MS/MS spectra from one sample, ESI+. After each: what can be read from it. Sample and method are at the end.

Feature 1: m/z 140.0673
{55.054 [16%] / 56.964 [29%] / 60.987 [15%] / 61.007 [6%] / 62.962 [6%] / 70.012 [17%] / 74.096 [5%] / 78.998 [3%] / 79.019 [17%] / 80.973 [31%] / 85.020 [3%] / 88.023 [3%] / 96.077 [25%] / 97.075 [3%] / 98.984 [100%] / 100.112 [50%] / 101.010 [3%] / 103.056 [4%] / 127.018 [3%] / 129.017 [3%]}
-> By mass alone: 55.054 C4H7+. No confident formula. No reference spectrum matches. Eluted at 20.0 min.

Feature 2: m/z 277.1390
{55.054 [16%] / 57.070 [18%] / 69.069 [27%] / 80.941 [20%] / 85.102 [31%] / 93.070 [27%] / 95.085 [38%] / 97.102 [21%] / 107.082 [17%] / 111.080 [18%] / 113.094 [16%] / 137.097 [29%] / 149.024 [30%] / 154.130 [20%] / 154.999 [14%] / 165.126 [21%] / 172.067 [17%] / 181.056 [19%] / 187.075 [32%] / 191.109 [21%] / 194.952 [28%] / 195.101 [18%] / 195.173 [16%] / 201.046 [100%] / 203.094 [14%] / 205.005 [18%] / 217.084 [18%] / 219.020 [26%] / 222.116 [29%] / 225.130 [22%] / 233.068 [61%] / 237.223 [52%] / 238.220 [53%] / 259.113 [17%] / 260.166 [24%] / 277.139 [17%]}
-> By mass alone: 97.102 C7H13+, 95.085 C7H11+, 93.070 C7H9+, 69.069 C5H9+, 57.070 C4H9+. No confident formula. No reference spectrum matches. Eluted at 20.1 min.

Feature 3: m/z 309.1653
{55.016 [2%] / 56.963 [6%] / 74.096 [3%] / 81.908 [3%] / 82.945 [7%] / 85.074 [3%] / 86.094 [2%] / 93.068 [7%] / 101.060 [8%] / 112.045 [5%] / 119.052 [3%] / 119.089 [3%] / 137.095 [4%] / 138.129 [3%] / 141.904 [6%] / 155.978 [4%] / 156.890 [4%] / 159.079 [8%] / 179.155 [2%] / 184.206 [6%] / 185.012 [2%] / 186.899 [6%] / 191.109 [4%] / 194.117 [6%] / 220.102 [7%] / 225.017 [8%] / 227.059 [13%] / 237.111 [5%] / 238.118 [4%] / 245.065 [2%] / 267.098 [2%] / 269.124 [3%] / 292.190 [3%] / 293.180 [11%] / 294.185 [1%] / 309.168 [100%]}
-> By mass alone: 138.129 C9H16N+, 101.060 C5H9O2+, 74.096 C4H12N+. No confident formula. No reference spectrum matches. Eluted at 20.1 min.

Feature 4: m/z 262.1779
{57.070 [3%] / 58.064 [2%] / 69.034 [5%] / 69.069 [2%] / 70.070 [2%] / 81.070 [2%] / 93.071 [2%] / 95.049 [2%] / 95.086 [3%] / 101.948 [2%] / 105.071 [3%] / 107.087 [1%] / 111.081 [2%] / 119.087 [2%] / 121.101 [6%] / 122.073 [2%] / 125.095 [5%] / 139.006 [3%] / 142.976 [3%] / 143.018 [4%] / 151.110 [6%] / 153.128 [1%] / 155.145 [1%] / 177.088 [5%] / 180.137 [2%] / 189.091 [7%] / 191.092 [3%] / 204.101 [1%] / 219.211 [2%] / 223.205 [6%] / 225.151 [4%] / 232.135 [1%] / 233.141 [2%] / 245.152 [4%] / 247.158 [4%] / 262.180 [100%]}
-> Best ion formula, uncertain: C16H24NO2+. Eluted at 20.2 min.

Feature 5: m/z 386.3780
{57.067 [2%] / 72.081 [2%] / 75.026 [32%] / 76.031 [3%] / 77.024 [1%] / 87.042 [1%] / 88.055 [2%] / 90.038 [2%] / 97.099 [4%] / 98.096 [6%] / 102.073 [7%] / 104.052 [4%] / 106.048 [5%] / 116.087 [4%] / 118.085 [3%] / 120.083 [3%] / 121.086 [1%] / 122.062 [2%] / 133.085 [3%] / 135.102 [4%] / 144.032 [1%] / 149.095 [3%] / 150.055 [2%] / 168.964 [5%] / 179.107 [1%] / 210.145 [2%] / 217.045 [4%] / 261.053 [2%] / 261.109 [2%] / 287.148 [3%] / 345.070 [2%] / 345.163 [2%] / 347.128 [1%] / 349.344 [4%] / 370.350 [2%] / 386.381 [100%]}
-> By mass alone: 135.102 C6H15O3+, 98.096 C6H12N+, 72.081 C4H10N+. No confident formula. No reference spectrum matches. Eluted at 20.2 min.

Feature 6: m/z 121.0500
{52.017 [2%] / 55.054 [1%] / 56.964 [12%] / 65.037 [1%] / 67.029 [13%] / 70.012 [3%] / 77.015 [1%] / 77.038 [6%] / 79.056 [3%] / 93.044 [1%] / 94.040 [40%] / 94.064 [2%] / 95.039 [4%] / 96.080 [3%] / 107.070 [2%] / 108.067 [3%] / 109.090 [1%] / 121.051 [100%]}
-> Mass differences fit HCN to 94.040. Likely formula C5H4N4 ([M+H]+, ion C5H5N4+). This scan alone may not settle the call. Estimated probability 0.91. Eluted at 20.4 min.
Candidates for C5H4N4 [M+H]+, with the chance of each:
  Purine, c1ncc2nc[nH]c2n1: 0.39
  2-(1H-azirin-2-yl)-1,3,5-triazine, C1=C(c2ncncn2)N1: 0.19
  1H-pyrrolo[2,3-d]imidazol-5-imine, N=C1C=c2[nH]cnc2=N1: 0.05
  not listed: 0.37

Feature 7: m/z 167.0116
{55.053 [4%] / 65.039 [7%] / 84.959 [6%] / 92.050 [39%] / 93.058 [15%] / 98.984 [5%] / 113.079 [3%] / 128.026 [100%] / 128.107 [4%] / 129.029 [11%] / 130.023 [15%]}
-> By mass alone: 92.050 C6H6N+. No confident formula. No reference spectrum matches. Eluted at 20.4 min.

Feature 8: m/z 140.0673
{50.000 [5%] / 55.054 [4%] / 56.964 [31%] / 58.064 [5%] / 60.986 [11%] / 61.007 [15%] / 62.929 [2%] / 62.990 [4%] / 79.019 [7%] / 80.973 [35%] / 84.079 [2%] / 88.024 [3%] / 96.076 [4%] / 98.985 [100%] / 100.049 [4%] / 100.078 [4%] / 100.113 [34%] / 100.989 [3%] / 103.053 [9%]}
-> No confident formula. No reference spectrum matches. Eluted at 20.5 min.

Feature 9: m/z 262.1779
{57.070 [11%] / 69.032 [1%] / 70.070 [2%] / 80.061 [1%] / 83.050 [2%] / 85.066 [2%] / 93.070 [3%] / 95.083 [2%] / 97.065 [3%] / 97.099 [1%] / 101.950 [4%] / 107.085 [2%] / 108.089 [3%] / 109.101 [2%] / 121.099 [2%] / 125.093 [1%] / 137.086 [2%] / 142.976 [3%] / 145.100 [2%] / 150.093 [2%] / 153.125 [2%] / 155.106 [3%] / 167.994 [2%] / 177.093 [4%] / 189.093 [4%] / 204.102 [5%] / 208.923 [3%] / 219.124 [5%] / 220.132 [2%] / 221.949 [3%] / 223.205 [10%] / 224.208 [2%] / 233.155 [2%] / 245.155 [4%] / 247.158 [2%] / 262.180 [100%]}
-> Mass differences fit C3H6 to 220.132. Ion formula C16H24NO2+; adduct and structure open. Eluted at 20.5 min.

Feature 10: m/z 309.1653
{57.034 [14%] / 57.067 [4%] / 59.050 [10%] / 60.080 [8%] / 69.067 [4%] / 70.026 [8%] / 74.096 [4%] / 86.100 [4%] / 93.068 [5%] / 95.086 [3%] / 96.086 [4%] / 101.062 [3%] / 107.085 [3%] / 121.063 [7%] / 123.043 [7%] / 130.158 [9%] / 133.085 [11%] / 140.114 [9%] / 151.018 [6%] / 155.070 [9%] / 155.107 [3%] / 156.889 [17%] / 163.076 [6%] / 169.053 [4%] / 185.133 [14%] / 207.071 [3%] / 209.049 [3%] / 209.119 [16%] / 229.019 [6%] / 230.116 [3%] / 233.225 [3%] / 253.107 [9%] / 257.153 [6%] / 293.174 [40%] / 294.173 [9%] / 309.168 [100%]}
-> By mass alone: 107.085 C8H11+, 95.086 C7H11+, 74.096 C4H12N+, 60.080 C3H10N+, 57.034 C3H5O+. No confident formula. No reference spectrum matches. Eluted at 20.7 min.

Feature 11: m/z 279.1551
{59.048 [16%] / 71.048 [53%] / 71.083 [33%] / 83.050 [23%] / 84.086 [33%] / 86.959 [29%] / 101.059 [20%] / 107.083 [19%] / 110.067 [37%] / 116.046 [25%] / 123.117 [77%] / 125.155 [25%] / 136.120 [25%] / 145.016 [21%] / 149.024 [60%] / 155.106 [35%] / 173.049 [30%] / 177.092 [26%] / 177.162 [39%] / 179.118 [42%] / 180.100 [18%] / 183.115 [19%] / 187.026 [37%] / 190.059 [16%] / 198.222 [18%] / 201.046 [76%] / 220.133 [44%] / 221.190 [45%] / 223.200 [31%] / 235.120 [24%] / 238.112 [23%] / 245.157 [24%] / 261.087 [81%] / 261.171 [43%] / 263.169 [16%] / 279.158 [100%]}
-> By mass alone: 83.050 C5H7O+. No confident formula. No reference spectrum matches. Eluted at 20.9 min.

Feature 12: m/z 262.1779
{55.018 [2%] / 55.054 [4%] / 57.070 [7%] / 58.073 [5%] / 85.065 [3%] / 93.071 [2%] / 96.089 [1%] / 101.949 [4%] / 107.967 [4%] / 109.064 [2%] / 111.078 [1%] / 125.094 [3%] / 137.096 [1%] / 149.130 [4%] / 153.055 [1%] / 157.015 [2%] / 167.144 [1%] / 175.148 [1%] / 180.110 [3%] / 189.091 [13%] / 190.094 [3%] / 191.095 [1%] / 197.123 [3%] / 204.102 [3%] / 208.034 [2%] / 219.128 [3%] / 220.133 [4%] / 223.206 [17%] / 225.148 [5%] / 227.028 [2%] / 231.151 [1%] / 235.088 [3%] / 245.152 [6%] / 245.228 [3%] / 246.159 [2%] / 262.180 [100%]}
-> Mass differences fit C3H6 to 220.133. Best ion formula, uncertain: C16H24NO2+. Eluted at 21.2 min.

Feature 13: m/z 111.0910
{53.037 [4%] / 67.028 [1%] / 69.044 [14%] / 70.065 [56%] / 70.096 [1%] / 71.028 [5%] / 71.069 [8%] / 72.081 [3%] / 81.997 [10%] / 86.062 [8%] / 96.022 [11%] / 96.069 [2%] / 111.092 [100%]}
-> By mass alone: 72.081 C4H10N+, 70.065 C4H8N+. Possible markers: 70.065 (proline immonium). Candidate ion formulas, none certain: C6H11N2+ (score 0.13, explains 32%). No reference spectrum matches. Eluted at 21.3 min.

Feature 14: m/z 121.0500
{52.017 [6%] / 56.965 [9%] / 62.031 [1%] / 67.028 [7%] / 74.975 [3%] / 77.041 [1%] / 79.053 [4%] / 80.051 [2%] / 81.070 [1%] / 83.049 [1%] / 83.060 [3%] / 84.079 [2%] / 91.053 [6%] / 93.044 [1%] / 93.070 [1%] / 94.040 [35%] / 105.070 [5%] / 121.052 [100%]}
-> Mass differences fit HCN to 94.040. [M+H]+ of C5H4N4; best candidate, uncertain: Purine, c1ncc2nc[nH]c2n1. This scan alone may not settle the call. Estimated probability 0.67. Eluted at 21.4 min.
Candidates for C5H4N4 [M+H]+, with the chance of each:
  Purine, c1ncc2nc[nH]c2n1: 0.67
  2-(1H-azirin-2-yl)-1,3,5-triazine, C1=C(c2ncncn2)N1: 0.05
  1H-pyrrolo[2,3-d]imidazol-5-imine, N=C1C=c2[nH]cnc2=N1: 0.05
  2,4,7,8-tetrazabicyclo[4.2.1]nona-1(8),2,4,6(9)-tetraene, C1=NC=Nc2cc1[nH]n2: 0.03
  not listed: 0.20

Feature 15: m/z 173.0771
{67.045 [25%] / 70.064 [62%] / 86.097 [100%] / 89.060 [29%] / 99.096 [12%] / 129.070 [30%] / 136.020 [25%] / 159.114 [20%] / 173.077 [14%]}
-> By mass alone: 89.060 C4H9O2+. Possible markers: 89.060 (polyethylene glycol unit). No confident formula. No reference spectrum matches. Eluted at 21.7 min.

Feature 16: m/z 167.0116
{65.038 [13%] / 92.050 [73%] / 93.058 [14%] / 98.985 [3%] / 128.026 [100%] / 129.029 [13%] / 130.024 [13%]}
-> No confident formula. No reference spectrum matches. Eluted at 21.7 min.

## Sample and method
Sample origin: Streptomyces sp.
Study design: An endophytic Streptomyces strain from Citrus was cultured in two media and analysed by LC-MS for molecular networking. Culture broth (Meio) and mycelium (Micelio) extracts, some with XAD resin, were compared.
Run details: material: culture broth; strain: CBMAI 2043; extract: XAD resin adsorption; medium: GYM
Data set: Endophytic Streptomyces sp. CBMAI 2043
Tags: Streptomyces, endophytic, Citrus
Repository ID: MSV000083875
